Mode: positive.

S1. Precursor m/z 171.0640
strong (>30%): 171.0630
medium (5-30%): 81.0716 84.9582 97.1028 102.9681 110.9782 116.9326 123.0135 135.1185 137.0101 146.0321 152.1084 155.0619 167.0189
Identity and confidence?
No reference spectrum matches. No confident formula. Elutes at 0.7 min.

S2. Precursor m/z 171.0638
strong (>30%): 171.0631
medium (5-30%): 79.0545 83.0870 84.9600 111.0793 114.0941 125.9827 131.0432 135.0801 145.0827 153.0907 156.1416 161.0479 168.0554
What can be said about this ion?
The ion is C6H12NaO4+. Another ion of the same compound would help confirm this. Elutes at 0.8 min.

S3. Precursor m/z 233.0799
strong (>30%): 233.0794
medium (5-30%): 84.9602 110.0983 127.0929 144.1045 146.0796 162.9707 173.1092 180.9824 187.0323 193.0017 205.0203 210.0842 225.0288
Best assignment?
Ion formula probably C11H14NaO4+. Another ion of the same compound would help confirm this. Much of the strong signal is not assigned to this ion. Elutes at 0.7 min.

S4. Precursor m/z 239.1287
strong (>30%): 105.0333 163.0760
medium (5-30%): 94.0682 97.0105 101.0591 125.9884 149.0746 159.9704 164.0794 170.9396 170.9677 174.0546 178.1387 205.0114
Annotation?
Ion formula probably C13H19O4+. Elutes at 0.9 min.

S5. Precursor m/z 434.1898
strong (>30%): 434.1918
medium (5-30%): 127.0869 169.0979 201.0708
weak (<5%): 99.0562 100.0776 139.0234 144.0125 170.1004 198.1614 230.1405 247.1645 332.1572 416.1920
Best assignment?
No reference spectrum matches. No confident formula. By mass alone: 99.0562 C4H7N2O+. Elutes at 0.8 min.

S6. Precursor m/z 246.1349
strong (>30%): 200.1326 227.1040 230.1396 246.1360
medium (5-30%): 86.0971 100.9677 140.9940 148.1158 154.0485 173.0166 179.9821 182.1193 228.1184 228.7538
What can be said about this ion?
Ion formula probably C11H20NO5+. Much of the strong signal is not assigned to this ion. Elutes at 0.7 min.

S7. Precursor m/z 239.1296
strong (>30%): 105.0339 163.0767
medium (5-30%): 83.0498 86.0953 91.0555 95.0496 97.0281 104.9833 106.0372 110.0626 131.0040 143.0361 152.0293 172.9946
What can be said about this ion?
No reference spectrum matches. No confident formula. By mass alone: 95.0496 C6H7O+, 83.0498 C5H7O+. Elutes at 0.8 min.

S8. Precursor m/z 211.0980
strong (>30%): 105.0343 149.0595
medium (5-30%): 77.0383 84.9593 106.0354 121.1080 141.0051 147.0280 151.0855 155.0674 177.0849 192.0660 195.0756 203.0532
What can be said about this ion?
Ion formula probably C11H15O4+. Class: Benzene and substituted derivatives. Confidence 0.58. Elutes at 0.7 min.
Fragment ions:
  77.0383 C6H5+
  105.0343 C7H5O+
  149.0595 C9H9O2+ (loss of C2H6O2)
Possible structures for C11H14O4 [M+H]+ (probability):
  2-(2-Hydroxyethoxy)ethyl benzoate, O=C(OCCOCCO)c1ccccc1, p=0.39
  2-(methoxymethoxy)ethyl benzoate, COCOCCOC(=O)c1ccccc1, p=0.09
  other, p=0.52

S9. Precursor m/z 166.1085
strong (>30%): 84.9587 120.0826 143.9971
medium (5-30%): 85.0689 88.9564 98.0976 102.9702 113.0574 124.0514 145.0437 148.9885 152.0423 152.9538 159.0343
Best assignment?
The ion is C6H16NO4+. A better scan would help confirm this. Much of the strong signal is not assigned to this ion. Elutes at 0.9 min.

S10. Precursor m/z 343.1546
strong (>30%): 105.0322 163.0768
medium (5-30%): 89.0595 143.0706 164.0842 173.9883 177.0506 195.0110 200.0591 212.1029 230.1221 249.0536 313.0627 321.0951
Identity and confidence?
The ion is C20H23O5+. Elutes at 0.8 min.

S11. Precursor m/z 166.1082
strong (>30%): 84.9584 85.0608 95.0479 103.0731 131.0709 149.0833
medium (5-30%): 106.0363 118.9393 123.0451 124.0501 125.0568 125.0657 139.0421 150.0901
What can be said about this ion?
Ion formula probably C6H16NO4+. Much of the strong signal is not assigned to this ion. Elutes at 0.8 min.

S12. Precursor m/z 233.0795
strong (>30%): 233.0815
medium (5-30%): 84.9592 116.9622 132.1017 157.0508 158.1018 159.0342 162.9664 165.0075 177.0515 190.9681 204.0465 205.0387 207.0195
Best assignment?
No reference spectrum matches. No confident formula. Elutes at 0.7 min.

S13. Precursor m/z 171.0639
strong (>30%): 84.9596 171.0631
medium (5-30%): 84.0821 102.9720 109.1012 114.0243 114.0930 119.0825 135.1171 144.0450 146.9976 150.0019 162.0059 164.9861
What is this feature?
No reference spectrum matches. No confident formula. Elutes at 0.7 min.

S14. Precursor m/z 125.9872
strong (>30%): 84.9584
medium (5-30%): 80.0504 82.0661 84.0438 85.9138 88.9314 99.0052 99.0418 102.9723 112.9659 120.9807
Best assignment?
Likely calcium adduct ion: CaC3H4NO2+. Confidence 0.65. Elutes at 0.9 min.

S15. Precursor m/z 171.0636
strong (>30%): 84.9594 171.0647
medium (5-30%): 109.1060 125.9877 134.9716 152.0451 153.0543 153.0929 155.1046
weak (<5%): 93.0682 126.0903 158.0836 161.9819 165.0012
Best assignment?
Ion formula probably C6H12NaO4+. Another ion of the same compound would help confirm this. Elutes at 0.8 min.

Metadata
Sample origin: Homo sapiens
MS platform: maXis
Preparation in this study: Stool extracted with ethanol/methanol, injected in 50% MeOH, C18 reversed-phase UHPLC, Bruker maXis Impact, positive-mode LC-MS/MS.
Material: stool
Extract: ethanol extraction
Recent antibiotic use: <1 week
Clinical group: rotavirus vaccine non-responder
Data set: CMI - UVA Fecal Metabolomics 10.11.2018
Repository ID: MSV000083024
